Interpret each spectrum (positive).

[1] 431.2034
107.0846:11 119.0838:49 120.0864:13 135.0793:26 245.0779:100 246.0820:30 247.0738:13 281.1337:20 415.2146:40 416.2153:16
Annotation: Formula: undetermined. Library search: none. Observed at 5.4 min.

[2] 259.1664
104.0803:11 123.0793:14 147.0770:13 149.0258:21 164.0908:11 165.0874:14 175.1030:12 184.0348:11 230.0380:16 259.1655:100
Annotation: Best ion formula, uncertain: C15H24NaO2+. Another ion of the same compound would help confirm this. Observed at 5.4 min.

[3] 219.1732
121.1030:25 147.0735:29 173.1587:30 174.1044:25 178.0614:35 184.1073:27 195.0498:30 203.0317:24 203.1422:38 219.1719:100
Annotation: Ion formula C15H23O+; adduct and structure open. A better scan would help confirm this. Some main peaks are unassigned, so the spectrum may be mixed. Observed at 5.4 min.

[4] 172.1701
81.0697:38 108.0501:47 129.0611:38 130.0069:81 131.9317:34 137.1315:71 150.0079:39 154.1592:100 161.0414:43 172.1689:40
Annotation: C10H22NO+; most likely C10H21NO as [M+H]+. No structure assigned. Some main peaks are unassigned, so the spectrum may be mixed. Observed at 5.5 min.

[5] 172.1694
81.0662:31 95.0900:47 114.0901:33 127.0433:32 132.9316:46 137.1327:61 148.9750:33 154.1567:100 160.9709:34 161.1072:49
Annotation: C10H22NO+; most likely C10H21NO as [M+H]+. No structure assigned. Some main peaks are unassigned, so the spectrum may be mixed. Observed at 5.5 min.

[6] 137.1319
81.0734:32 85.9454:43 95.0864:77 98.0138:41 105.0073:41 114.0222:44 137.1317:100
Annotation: Best ion formula, uncertain: C10H17+. Observed at 5.5 min.

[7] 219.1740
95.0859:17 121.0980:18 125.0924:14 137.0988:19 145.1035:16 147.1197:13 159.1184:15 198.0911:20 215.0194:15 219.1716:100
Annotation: Fragments with one fitting formula: 95.0859 C7H11+. Formula: undetermined. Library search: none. Observed at 5.6 min.

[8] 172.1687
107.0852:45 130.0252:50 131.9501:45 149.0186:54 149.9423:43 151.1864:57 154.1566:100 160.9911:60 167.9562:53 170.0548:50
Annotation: Ion formula C10H22NO+; adduct and structure open. A better scan would help confirm this. Some main peaks are unassigned, so the spectrum may be mixed. Observed at 5.6 min.

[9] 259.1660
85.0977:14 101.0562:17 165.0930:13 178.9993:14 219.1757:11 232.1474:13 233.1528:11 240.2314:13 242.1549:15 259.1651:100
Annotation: Best ion formula, uncertain: C15H24NaO2+. Another ion of the same compound would help confirm this. Observed at 5.6 min.

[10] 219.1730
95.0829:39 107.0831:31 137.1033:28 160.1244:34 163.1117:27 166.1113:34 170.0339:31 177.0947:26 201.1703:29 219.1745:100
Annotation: Best ion formula, uncertain: C15H23O+. A better scan would help confirm this. Some main peaks are unassigned, so the spectrum may be mixed. Observed at 5.6 min.

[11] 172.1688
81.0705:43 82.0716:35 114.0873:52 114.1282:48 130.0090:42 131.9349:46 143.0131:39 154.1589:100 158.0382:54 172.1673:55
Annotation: Neutral losses: H2O to 154.1589. Fragments with one fitting formula: 154.1589 C10H20N+, 114.1282 C7H16N+. Formula: undetermined. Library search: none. Observed at 5.6 min.

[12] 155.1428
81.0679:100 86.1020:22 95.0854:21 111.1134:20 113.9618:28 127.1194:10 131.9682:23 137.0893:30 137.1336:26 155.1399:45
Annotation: Ion formula C10H19O+; adduct and structure open. Some main peaks are unassigned, so the spectrum may be mixed. Observed at 5.6 min.

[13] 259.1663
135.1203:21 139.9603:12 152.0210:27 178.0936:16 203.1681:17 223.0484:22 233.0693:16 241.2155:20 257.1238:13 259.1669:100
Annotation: Best ion formula, uncertain: C15H24NaO2+. Another ion of the same compound would help confirm this. Observed at 5.7 min.

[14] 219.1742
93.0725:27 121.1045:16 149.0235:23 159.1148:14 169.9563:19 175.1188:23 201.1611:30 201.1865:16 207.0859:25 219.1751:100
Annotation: Ion formula C15H23O+; adduct and structure open. A better scan would help confirm this. Observed at 5.7 min.

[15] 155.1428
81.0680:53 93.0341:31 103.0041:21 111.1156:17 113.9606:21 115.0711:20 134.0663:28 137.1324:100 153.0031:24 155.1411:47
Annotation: C10H19O+; most likely C10H18O as [M+H]+. No structure assigned. Observed at 5.7 min.

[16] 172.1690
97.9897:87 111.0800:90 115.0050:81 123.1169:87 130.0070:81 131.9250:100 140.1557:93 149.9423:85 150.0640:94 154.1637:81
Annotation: Best ion formula, uncertain: C10H22NO+. Another ion of the same compound would help confirm this. Some main peaks are unassigned, so the spectrum may be mixed. Observed at 5.7 min.

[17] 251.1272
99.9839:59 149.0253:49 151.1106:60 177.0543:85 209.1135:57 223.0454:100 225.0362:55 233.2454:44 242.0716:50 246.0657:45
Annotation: Ion formula C14H19O4+; adduct and structure open. A better scan would help confirm this. Some main peaks are unassigned, so the spectrum may be mixed. Observed at 5.7 min.

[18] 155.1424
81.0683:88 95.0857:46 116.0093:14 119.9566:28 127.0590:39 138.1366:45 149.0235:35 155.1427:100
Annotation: C10H19O+; most likely C10H18O as [M+H]+. No structure assigned. Some main peaks are unassigned, so the spectrum may be mixed. Observed at 5.7 min.

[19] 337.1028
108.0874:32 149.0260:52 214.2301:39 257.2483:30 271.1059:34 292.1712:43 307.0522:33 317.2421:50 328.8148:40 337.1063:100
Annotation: Best ion formula, uncertain: C18H18NaO5+. Another ion of the same compound would help confirm this. Some main peaks are unassigned, so the spectrum may be mixed. Observed at 5.8 min.

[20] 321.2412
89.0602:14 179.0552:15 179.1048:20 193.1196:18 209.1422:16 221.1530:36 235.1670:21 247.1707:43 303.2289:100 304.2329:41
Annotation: Best ion formula, uncertain: C20H33O3+. Some main peaks are unassigned, so the spectrum may be mixed. Observed at 5.8 min.

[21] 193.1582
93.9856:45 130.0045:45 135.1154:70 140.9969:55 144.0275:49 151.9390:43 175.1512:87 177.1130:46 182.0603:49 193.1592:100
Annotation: Ion formula C13H21O+; adduct and structure open. A better scan would help confirm this. Some main peaks are unassigned, so the spectrum may be mixed. Observed at 5.8 min.

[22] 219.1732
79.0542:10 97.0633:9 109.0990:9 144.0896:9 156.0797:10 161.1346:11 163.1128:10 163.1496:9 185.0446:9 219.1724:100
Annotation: Best ion formula, uncertain: C15H23O+. Observed at 5.8 min.

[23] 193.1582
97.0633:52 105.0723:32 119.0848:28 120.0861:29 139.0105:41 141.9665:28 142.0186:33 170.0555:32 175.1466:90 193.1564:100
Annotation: Neutral losses: H2O to 175.1466. Formula: undetermined. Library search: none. Observed at 5.9 min.

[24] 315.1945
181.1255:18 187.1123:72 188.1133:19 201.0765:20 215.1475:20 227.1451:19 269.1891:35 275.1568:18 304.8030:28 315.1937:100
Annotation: Best ion formula, uncertain: C20H27O3+. Some main peaks are unassigned, so the spectrum may be mixed. Observed at 5.9 min.

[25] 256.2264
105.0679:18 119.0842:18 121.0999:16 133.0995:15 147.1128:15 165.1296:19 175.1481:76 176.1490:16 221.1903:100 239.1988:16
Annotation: Best ion formula, uncertain: C15H30NO2+. Confidence 0.83. Observed at 5.9 min.
Peaks: 239.1988 C15H27O2+ (NH3 lost); 221.1903 C15H25O+ (H2O + NH3 lost); 175.1481 C13H19+ (C2H11NO2 lost); 121.0999 C9H13+ (C6H17NO2 lost); 119.0842 C9H11+ (C6H19NO2 lost)

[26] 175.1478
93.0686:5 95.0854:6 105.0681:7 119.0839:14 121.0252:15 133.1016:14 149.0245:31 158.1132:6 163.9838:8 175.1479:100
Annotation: Ion formula C13H19+; adduct and structure open. A better scan would help confirm this. Observed at 6.0 min.

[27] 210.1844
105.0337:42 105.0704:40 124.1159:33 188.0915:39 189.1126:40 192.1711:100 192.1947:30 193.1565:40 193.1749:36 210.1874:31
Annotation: Ion formula C13H24NO+; adduct and structure open. A better scan would help confirm this. Some main peaks are unassigned, so the spectrum may be mixed. Observed at 6.0 min.

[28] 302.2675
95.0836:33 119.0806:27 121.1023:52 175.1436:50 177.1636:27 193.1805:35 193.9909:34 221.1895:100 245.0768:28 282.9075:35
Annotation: Formula: undetermined. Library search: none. Observed at 6.0 min.

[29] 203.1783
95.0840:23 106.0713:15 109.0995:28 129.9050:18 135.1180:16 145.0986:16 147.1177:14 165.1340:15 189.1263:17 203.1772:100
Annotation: Fragments with one fitting formula: 147.1177 C11H15+. Formula: undetermined. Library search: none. Observed at 6.0 min.

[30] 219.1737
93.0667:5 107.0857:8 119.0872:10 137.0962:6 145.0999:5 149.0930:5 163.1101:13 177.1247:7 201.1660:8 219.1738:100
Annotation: Ion formula C15H23O+; adduct and structure open. Observed at 6.0 min.

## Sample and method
Study organism: Homo sapiens
Acquired on: maXis
Method: UPLC-Q-TOF maXis positive mode
Material: personal beauty product
Study: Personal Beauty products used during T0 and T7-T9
